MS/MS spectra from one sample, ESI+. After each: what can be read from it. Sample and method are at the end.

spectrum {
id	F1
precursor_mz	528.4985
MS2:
226.2554:8
238.2551:35
239.2551:11
256.2632:25 = C16H34NO+
257.2661:6
492.4775:14
510.4868:100 = C32H64NO3+ (loss of H2O)
511.4931:39
512.4891:8
528.4976:96 = C32H66NO4+ (precursor)
}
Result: Tentatively the lipid Cer 32:0;O3 (C32H65NO4, [M+H]+). A better scan would help confirm this. RT 549 s.

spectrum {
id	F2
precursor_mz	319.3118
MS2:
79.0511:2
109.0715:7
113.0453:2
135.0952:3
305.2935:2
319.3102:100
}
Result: Ion formula probably C21H39N2+. A better scan would help confirm this. RT 547 s.

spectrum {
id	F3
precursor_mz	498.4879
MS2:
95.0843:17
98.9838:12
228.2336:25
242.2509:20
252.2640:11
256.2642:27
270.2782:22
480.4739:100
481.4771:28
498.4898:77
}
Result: Mass differences fit H2O to 480.4739. Formula candidates: C31H64NO3+ (33% of fragment height). The first would be C31H63NO3 as [M+H]+. Under C31H64NO3+: peaks explained: 480.4739 C31H62NO2+, 270.2782 C17H36NO+, 95.0843 C7H11+. RT 552 s.

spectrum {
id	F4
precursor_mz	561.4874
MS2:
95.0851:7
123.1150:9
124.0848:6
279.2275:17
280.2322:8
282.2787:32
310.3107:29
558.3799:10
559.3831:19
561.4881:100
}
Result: Small ions: 95.0851 C7H11+. RT 552 s.

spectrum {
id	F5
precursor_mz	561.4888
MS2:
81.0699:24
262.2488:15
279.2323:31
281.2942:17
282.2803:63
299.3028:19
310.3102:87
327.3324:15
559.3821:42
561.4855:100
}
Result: Ion formula probably C36H65O4+. A better scan would help confirm this. RT 551 s.

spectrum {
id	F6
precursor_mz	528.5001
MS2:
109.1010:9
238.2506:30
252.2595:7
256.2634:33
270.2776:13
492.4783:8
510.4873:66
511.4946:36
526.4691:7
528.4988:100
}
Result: Mass differences fit H2O to 510.4873, 2 H2O to 492.4783. Small ions: 109.1010 C8H13+. RT 548 s.

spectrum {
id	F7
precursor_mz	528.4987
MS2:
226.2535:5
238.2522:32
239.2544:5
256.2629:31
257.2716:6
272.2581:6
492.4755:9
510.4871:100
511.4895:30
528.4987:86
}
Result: Mass differences fit H2O to 510.4871. Formula candidates: C32H66NO4+ (52% of fragment height). The first would be C32H65NO4 as [M+H]+. Under C32H66NO4+: main product ions: 510.4871 C32H64NO3+, 492.4755 C32H62NO2+, 272.2581 C16H34NO2+, 256.2629 C16H34NO+, 238.2522 C16H32N+. RT 550 s.

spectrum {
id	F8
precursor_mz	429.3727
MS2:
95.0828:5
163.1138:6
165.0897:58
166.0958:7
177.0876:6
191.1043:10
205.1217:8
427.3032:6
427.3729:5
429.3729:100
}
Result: Formula candidates: C29H49O2+ (33% of fragment height). Under C29H49O2+: fragment formulas: 205.1217 C13H17O2+, 165.0897 C10H13O2+. RT 547 s.

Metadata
Sample origin: Homo sapiens
MS platform: maXis impact HD
Sample: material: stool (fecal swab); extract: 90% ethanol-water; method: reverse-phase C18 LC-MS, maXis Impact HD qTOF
Title: American Gut Phase 1 - Metabolomics
Keywords: human, stool, fecal, metabolome
Accession: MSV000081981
